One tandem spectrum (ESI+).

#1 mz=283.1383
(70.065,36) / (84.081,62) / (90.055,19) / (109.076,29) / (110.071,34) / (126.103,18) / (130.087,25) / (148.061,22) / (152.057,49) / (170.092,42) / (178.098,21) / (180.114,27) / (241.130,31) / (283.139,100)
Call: Neutral losses: C2H2O to 241.130. Small ions: 109.076 C6H9N2+, 90.055 C3H8NO2+, 84.081 C5H10N+, 70.065 C4H8N+. Observed at 21 s.

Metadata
Species: Mus musculus
Acquired on: Q-Exactive
Preparation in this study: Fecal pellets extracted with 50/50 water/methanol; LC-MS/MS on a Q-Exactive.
Medium: high-fat diet
Latitude and longitude as deposited: 32.84 N, 117.26 W
Cage: 12
Extract: 50/50 water/methanol
Setting: On counter
Dose: 4 weeks
Material: feces
Genotype: LDLR knockout
Time: collection 1
Treatment: room air control
Project: Mouse Fecal Metabolites
